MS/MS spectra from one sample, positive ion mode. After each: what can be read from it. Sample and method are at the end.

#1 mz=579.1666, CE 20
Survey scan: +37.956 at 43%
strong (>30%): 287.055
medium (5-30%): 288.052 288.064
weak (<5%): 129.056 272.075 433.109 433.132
Likely Kaempferitrin, CC1OC(Oc2cc(O)c3c(=O)c(OC4OC(C)C(O)C(O)C4O)c(-c4ccc(O)cc4)oc3c2)C(O)C(O)C1O or a close isomer (C27H30O14, [M+H]+). Likely class: Flavonoids. tR 0.3 min.
Candidates for C27H30O14 [M+H]+, with the chance of each: Kaempferitrin, CC1OC(Oc2cc(O)c3c(=O)c(OC4OC(C)C(O)C(O)C4O)c(-c4ccc(O)cc4)oc3c2)C(O)C(O)C1O 18% | none of these 82%
Fragment ions: m/z 433.132 C18H25O12+ loss of C9H6O2 | m/z 287.055 C15H11O6+ | m/z 129.056 C6H9O3+

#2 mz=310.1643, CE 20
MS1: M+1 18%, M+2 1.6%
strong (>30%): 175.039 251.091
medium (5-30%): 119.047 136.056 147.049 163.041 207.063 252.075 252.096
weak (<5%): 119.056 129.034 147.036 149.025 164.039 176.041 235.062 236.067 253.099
Composition C16H24NO5+; not identified further. This scan alone may not settle the call. tR 0.3 min.

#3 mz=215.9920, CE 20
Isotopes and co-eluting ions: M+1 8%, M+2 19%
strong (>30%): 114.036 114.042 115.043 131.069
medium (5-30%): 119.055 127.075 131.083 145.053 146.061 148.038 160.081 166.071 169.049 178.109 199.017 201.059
Ion formula probably C6H11KNOS2+. Another ion of the same compound would help confirm this. Some main peaks are unassigned, so the spectrum may be mixed. tR 0.3 min.

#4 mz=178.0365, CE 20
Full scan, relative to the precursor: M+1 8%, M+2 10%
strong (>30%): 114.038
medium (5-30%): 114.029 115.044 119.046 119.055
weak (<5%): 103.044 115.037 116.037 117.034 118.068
[M+H]+ of C6H11NOS2, probably sulforaphane, C[S+]([O-])CCCCN=C=S. This scan alone may not settle the call. tR 0.3 min.
Candidates for C6H11NOS2 [M+H]+, with the chance of each: sulforaphane, C[S+]([O-])CCCCN=C=S 84% | none of these 16%
Fragment ions: m/z 114.038 C5H8NS+ (piece *CCCCN=C=S)

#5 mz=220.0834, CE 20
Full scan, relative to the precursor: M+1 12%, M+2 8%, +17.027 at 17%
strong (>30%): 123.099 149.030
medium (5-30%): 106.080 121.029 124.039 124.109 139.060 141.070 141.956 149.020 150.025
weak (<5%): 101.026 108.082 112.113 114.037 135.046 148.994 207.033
Ion formula probably C9H18NOS2+. This scan alone may not settle the call. Some main peaks are unassigned, so the spectrum may be mixed. tR 0.4 min.

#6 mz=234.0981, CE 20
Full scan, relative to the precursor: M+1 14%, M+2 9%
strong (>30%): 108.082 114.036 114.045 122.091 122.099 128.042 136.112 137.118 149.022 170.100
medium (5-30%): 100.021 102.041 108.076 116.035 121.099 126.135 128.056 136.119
[M+H]+ of C10H19NOS2, probably 1-isothiocyanato-8-methanesulfinyloctane, C[S+]([O-])CCCCCCCCN=C=S. Some main peaks are unassigned, so the spectrum may be mixed. tR 0.4 min.

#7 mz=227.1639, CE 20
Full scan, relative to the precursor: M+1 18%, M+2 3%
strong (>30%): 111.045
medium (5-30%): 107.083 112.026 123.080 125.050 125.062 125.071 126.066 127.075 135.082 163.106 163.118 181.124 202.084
Ion formula probably C13H23O3+. Some main peaks are unassigned, so the spectrum may be mixed. tR 0.9 min.

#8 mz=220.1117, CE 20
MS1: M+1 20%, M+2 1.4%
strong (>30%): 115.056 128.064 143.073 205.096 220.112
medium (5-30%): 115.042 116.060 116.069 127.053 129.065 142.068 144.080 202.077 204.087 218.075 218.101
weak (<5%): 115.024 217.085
Composition C16H14N+; not identified further. This scan alone may not settle the call. tR 1.2 min.

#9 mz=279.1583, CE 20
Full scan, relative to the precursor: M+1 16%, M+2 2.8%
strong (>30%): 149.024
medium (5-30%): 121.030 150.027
C16H23O4+; most likely C16H22O4 as [M+H]+. No structure assigned. Likely class: Benzene and substituted derivatives. tR 1.3 min.
Candidates for C16H22O4 [M+H]+, with the chance of each: Dibutyl phthalate, CCCCOC(=O)c1ccccc1C(=O)OCCCC 30% | Diisobutyl phthalate, CC(C)COC(=O)c1ccccc1C(=O)OCC(C)C 15% | MEHP, CCCCC(CC)COC(=O)c1ccccc1C(=O)O 3% | none of these 52%
Fragment ions: m/z 149.024 C8H5O3+ loss of C8H18O

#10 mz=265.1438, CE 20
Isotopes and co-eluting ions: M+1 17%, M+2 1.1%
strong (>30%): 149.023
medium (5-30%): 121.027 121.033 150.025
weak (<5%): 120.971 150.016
Ranked ion formulas (unconfirmed): C15H21O4+ (38% of fragment height). tR 1.3 min.

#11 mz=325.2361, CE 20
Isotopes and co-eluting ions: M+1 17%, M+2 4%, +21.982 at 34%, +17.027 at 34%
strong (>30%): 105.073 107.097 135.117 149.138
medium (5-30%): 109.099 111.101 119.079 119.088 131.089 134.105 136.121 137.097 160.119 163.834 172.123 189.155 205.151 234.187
Ion formula probably C19H33O4+. This scan alone may not settle the call. Some main peaks are unassigned, so the spectrum may be mixed. tR 1.5 min.

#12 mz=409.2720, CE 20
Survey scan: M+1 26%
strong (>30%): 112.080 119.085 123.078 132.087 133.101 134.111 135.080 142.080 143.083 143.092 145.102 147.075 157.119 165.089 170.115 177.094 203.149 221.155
Fragments with one fitting formula: 145.102 C11H13+, 143.092 C5H11N4O+, 133.101 C10H13+. tR 1.5 min.

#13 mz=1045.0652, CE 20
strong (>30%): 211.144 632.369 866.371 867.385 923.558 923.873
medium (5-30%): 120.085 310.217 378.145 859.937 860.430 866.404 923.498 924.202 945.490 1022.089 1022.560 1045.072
Reads as multiply charged ion. Another ion of the same compound would help confirm this. The spectrum may be mixed. tR 1.8 min.

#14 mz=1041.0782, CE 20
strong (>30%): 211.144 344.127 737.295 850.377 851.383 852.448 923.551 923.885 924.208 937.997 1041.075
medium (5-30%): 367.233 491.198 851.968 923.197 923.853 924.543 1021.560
Reads as multiply charged ion. Another ion of the same compound would help confirm this. The spectrum may be mixed. tR 1.9 min.

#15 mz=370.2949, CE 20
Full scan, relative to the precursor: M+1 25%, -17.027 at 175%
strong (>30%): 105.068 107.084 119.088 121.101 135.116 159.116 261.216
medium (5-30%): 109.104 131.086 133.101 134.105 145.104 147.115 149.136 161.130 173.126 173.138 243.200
Composition C21H40NO4+; not identified further. This scan alone may not settle the call. Some main peaks are unassigned, so the spectrum may be mixed. tR 2.0 min.

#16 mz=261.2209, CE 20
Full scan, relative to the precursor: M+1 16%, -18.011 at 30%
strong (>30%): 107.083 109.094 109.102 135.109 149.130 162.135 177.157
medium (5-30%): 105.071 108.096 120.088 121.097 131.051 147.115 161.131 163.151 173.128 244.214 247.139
Composition C18H29O+; not identified further. Possibly formed in the source. Some main peaks are unassigned, so the spectrum may be mixed. tR 2.0 min.

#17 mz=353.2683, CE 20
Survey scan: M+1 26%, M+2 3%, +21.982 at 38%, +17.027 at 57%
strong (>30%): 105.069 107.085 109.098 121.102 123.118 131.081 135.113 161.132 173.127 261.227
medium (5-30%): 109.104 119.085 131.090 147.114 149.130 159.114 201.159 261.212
Composition C21H37O4+; not identified further. Another ion of the same compound would help confirm this. Some main peaks are unassigned, so the spectrum may be mixed. tR 2.0 min.

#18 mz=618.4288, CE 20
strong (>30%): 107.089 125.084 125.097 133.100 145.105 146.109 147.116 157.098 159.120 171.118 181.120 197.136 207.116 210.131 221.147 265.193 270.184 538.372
Fragments with one fitting formula: 147.116 C11H15+, 125.097 C8H13O+. tR 2.0 min.

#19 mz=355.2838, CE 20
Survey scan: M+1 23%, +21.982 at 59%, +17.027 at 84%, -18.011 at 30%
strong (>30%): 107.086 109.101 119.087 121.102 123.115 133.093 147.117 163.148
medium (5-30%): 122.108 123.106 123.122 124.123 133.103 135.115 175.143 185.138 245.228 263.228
Composition C21H39O4+; not identified further. tR 2.3 min.

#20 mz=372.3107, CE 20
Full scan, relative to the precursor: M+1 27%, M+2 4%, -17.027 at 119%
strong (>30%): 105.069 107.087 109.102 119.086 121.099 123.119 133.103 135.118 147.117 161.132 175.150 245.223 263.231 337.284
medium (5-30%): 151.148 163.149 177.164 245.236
Composition C21H42NO4+; not identified further. tR 2.3 min.

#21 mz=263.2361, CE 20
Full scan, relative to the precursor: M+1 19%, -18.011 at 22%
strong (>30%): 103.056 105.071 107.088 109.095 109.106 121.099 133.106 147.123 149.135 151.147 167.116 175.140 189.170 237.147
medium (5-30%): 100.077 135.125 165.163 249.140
Ion formula probably C18H31O+. Some main peaks are unassigned, so the spectrum may be mixed. tR 2.3 min.

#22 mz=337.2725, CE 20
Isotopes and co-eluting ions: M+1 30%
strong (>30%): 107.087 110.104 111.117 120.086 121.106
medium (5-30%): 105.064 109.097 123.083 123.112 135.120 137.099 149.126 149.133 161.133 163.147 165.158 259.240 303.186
Ion formula probably C21H37O3+. Some main peaks are unassigned, so the spectrum may be mixed. tR 2.3 min.

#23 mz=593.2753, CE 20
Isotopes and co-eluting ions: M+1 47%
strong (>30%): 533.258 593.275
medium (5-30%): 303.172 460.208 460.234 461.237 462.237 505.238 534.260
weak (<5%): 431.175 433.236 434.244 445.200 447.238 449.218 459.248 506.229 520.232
Precursor loses C2H4O2 to 533.258, C5H8O4 to 461.237. tR 2.3 min.

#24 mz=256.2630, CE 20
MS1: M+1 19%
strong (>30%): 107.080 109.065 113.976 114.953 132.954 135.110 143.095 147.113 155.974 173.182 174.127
Ion formula probably C16H34NO+. This scan alone may not settle the call. Some main peaks are unassigned, so the spectrum may be mixed. tR 2.4 min.

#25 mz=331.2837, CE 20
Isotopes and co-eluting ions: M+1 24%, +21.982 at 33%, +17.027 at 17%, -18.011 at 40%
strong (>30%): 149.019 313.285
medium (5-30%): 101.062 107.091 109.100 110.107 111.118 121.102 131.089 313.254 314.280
C19H39O4+; most likely C19H38O4 as [M+H]+. No structure assigned. Some main peaks are unassigned, so the spectrum may be mixed. tR 2.5 min.

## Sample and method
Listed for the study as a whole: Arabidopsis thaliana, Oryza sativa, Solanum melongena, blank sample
Instrument: Waters XEVO-G2QTOF
Title: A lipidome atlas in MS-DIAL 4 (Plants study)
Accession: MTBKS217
